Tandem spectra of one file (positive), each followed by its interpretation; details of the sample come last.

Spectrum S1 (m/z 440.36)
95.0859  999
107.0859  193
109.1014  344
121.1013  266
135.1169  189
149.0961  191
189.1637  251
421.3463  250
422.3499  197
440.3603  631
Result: Fragments with one fitting formula: 149.0961 C10H13O+, 135.1169 C10H15+, 109.1014 C8H13+, 107.0859 C8H11+, 95.0859 C7H11+. Elutes at 8.3 min.

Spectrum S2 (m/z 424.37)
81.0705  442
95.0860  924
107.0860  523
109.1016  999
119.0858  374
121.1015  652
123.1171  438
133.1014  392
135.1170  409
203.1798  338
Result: Fragments with one fitting formula: 135.1170 C10H15+, 123.1171 C9H15+, 119.0858 C9H11+, 109.1016 C8H13+, 107.0860 C8H11+, 95.0860 C7H11+, 81.0705 C6H9+. Elutes at 8.4 min.

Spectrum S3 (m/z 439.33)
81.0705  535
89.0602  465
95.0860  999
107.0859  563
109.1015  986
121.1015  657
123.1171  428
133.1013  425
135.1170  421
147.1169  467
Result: Fragments with one fitting formula: 147.1169 C11H15+, 135.1170 C10H15+, 123.1171 C9H15+, 109.1015 C8H13+, 107.0859 C8H11+, 95.0860 C7H11+, 89.0602 C4H9O2+, 81.0705 C6H9+. Often a marker: 89.0602 (polyethylene glycol unit); isomers are possible. Elutes at 8.4 min.

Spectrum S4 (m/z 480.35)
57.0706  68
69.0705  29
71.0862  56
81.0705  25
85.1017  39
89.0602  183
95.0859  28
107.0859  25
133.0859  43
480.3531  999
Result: Fragments with one fitting formula: 107.0859 C8H11+, 95.0859 C7H11+, 89.0602 C4H9O2+, 85.1017 C6H13+, 81.0705 C6H9+, 71.0862 C5H11+, 69.0705 C5H9+. Often a marker: 89.0602 (polyethylene glycol unit); isomers are possible. Elutes at 8.2 min.

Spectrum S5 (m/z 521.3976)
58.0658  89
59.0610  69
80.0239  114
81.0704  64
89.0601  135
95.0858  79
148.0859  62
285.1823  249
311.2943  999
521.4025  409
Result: Fragments with one fitting formula: 95.0858 C7H11+, 89.0601 C4H9O2+, 81.0704 C6H9+, 59.0610 C2H7N2+, 58.0658 C3H8N+. Elutes at 8.4 min.

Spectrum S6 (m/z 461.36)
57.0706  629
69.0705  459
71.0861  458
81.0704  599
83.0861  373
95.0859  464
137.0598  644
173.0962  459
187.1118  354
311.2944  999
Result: Fragments with one fitting formula: 95.0859 C7H11+, 83.0861 C6H11+, 81.0704 C6H9+, 71.0861 C5H11+, 69.0705 C5H9+. Elutes at 8.5 min.

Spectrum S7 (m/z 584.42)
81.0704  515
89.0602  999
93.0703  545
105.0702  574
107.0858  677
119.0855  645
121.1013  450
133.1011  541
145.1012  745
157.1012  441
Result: Fragments with one fitting formula: 157.1012 C12H13+, 145.1012 C11H13+, 119.0855 C9H11+, 107.0858 C8H11+, 105.0702 C8H9+, 93.0703 C7H9+, 89.0602 C4H9O2+, 81.0704 C6H9+. Often a marker: 89.0602 (polyethylene glycol unit); isomers are possible. Elutes at 8.4 min.

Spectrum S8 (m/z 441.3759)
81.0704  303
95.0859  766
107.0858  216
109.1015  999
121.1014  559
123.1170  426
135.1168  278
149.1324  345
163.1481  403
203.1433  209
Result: Fragments with one fitting formula: 163.1481 C12H19+, 149.1324 C11H17+, 135.1168 C10H15+, 123.1170 C9H15+, 109.1015 C8H13+, 107.0858 C8H11+, 95.0859 C7H11+, 81.0704 C6H9+. Elutes at 8.4 min.

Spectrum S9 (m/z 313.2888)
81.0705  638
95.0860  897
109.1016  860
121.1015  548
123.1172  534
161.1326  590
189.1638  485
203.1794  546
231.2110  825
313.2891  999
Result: Fragments with one fitting formula: 161.1326 C12H17+, 123.1172 C9H15+, 109.1016 C8H13+, 95.0860 C7H11+, 81.0705 C6H9+. Elutes at 8.2 min.

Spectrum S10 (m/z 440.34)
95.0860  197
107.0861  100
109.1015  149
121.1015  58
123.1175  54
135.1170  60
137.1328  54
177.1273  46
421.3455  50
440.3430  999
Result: Fragments with one fitting formula: 137.1328 C10H17+, 135.1170 C10H15+, 123.1175 C9H15+, 109.1015 C8H13+, 107.0861 C8H11+, 95.0860 C7H11+. Elutes at 8.3 min.

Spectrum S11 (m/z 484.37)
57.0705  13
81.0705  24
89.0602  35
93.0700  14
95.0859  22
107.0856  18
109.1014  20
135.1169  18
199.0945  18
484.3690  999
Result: Fragments with one fitting formula: 135.1169 C10H15+, 109.1014 C8H13+, 107.0856 C8H11+, 95.0859 C7H11+, 93.0700 C7H9+, 89.0602 C4H9O2+, 81.0705 C6H9+, 57.0705 C4H9+. Often a marker: 89.0602 (polyethylene glycol unit); isomers are possible. Elutes at 8.4 min.

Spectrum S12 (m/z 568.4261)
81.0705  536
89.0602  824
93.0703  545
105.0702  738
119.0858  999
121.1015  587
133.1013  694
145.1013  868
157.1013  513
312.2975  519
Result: Fragments with one fitting formula: 157.1013 C12H13+, 145.1013 C11H13+, 119.0858 C9H11+, 105.0702 C8H9+, 93.0703 C7H9+, 89.0602 C4H9O2+, 81.0705 C6H9+. Often a marker: 89.0602 (polyethylene glycol unit); isomers are possible. Elutes at 8.4 min.

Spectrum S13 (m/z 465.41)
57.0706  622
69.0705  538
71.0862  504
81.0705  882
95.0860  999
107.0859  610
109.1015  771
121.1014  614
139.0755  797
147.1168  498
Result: Fragments with one fitting formula: 147.1168 C11H15+, 109.1015 C8H13+, 107.0859 C8H11+, 95.0860 C7H11+, 81.0705 C6H9+, 71.0862 C5H11+, 69.0705 C5H9+. Elutes at 8.5 min.

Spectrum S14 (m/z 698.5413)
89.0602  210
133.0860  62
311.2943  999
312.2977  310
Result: Fragments with one fitting formula: 89.0602 C4H9O2+. Often a marker: 89.0602 (polyethylene glycol unit); isomers are possible. Elutes at 8.3 min.

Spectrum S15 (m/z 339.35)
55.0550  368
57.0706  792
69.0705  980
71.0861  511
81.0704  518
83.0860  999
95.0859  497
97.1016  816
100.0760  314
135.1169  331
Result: Fragments with one fitting formula: 135.1169 C10H15+, 100.0760 C5H10NO+, 97.1016 C7H13+, 95.0859 C7H11+, 83.0860 C6H11+, 81.0704 C6H9+, 71.0861 C5H11+, 69.0705 C5H9+. Elutes at 8.4 min.

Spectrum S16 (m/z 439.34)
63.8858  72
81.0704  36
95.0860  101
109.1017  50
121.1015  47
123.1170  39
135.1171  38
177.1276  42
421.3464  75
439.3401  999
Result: Fragments with one fitting formula: 135.1171 C10H15+, 123.1170 C9H15+, 109.1017 C8H13+, 95.0860 C7H11+, 81.0704 C6H9+. Elutes at 8.3 min.

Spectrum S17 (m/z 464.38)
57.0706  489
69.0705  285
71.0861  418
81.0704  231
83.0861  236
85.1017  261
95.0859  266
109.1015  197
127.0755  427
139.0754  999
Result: Fragments with one fitting formula: 127.0755 C7H11O2+, 109.1015 C8H13+, 95.0859 C7H11+, 85.1017 C6H13+, 83.0861 C6H11+, 81.0704 C6H9+, 71.0861 C5H11+, 69.0705 C5H9+. Elutes at 8.5 min.

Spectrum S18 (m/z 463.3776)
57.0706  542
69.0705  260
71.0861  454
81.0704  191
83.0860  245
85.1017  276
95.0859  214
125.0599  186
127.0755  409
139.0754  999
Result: Fragments with one fitting formula: 127.0755 C7H11O2+, 125.0599 C7H9O2+, 95.0859 C7H11+, 85.1017 C6H13+, 83.0860 C6H11+, 81.0704 C6H9+, 71.0861 C5H11+, 69.0705 C5H9+. Elutes at 8.5 min.

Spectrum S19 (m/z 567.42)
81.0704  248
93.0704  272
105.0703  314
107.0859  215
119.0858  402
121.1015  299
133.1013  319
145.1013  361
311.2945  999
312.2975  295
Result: Fragments with one fitting formula: 145.1013 C11H13+, 119.0858 C9H11+, 107.0859 C8H11+, 105.0703 C8H9+, 93.0704 C7H9+, 81.0704 C6H9+. Elutes at 8.4 min.

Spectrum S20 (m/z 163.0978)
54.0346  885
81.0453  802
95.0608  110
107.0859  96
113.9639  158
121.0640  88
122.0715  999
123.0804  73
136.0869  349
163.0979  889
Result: Fragments with one fitting formula: 136.0869 C7H10N3+, 123.0804 C8H11O+, 122.0715 C6H8N3+, 107.0859 C8H11+, 95.0608 C5H7N2+, 81.0453 C4H5N2+. Elutes at 8.3 min.

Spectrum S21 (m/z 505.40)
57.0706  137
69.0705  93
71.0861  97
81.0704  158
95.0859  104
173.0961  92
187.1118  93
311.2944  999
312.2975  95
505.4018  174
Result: Fragments with one fitting formula: 95.0859 C7H11+, 81.0704 C6H9+, 71.0861 C5H11+, 69.0705 C5H9+. Elutes at 8.5 min.

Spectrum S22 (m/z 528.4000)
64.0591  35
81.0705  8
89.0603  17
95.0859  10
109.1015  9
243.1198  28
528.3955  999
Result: Fragments with one fitting formula: 109.1015 C8H13+, 95.0859 C7H11+, 89.0603 C4H9O2+, 81.0705 C6H9+. Often a marker: 89.0603 (polyethylene glycol unit); isomers are possible. Elutes at 8.4 min.

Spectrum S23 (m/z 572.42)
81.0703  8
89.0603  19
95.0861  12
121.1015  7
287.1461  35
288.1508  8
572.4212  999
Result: Fragments with one fitting formula: 95.0861 C7H11+, 89.0603 C4H9O2+, 81.0703 C6H9+. Often a marker: 89.0603 (polyethylene glycol unit); isomers are possible. Elutes at 8.4 min.

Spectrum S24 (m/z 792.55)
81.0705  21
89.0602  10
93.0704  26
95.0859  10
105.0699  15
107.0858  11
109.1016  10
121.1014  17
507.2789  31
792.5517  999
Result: Fragments with one fitting formula: 109.1016 C8H13+, 107.0858 C8H11+, 105.0699 C8H9+, 95.0859 C7H11+, 93.0704 C7H9+, 89.0602 C4H9O2+, 81.0705 C6H9+. Often a marker: 89.0602 (polyethylene glycol unit); isomers are possible. Elutes at 8.3 min.

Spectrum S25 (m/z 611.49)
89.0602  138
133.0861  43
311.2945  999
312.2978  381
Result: Ion formula probably C32H68NO9+. What was isolated is the M+1 isotope of that ion. Elutes at 8.3 min.

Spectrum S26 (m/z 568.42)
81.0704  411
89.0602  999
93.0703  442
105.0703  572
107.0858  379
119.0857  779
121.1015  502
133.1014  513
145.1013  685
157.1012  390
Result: Fragments with one fitting formula: 157.1012 C12H13+, 145.1013 C11H13+, 119.0857 C9H11+, 107.0858 C8H11+, 105.0703 C8H9+, 93.0703 C7H9+, 89.0602 C4H9O2+, 81.0704 C6H9+. Often a marker: 89.0602 (polyethylene glycol unit); isomers are possible. Elutes at 8.5 min.

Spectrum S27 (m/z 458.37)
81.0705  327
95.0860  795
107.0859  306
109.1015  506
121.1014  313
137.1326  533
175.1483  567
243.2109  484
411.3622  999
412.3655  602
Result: Fragments with one fitting formula: 137.1326 C10H17+, 109.1015 C8H13+, 107.0859 C8H11+, 95.0860 C7H11+, 81.0705 C6H9+. Elutes at 8.2 min.

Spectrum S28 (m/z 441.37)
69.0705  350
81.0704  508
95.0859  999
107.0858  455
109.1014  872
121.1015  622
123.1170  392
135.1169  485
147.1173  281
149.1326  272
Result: Fragments with one fitting formula: 149.1326 C11H17+, 147.1173 C11H15+, 135.1169 C10H15+, 123.1170 C9H15+, 109.1014 C8H13+, 107.0858 C8H11+, 95.0859 C7H11+, 81.0704 C6H9+, 69.0705 C5H9+. Elutes at 8.3 min.

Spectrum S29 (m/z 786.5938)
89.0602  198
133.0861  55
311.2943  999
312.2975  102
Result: Fragments with one fitting formula: 89.0602 C4H9O2+. Often a marker: 89.0602 (polyethylene glycol unit); isomers are possible. Elutes at 8.3 min.

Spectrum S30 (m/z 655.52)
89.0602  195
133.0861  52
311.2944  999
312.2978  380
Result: Fragments with one fitting formula: 89.0602 C4H9O2+. Often a marker: 89.0602 (polyethylene glycol unit); isomers are possible. Elutes at 8.3 min.

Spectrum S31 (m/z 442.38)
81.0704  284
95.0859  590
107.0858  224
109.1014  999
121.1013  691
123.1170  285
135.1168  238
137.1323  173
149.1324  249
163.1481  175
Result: Fragments with one fitting formula: 163.1481 C12H19+, 149.1324 C11H17+, 137.1323 C10H17+, 135.1168 C10H15+, 123.1170 C9H15+, 109.1014 C8H13+, 107.0858 C8H11+, 95.0859 C7H11+, 81.0704 C6H9+. Elutes at 8.4 min.

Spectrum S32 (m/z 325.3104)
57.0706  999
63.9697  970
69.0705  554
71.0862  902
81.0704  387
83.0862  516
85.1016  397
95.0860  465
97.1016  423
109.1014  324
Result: Fragments with one fitting formula: 109.1014 C8H13+, 97.1016 C7H13+, 95.0860 C7H11+, 85.1016 C6H13+, 83.0862 C6H11+, 81.0704 C6H9+, 71.0862 C5H11+, 69.0705 C5H9+. Elutes at 8.3 min.

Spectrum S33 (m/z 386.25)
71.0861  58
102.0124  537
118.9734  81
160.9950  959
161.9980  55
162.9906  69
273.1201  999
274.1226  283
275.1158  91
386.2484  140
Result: Ion formula probably C19H37N4S2+. What was isolated is the M+1 isotope of that ion. Elutes at 8.5 min.

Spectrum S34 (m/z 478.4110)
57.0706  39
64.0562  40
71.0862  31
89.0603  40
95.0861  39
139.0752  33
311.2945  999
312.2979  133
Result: No confident match or formula. Elutes at 8.3 min.

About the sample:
Source: Euphorbiaceae
MS platform: Q-Exactive Plus
Preparation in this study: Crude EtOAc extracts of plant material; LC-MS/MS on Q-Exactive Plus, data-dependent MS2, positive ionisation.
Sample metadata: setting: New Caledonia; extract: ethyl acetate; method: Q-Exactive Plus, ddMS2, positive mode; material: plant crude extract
Project: New Caledonian Euphorbiaceae part2
MassIVE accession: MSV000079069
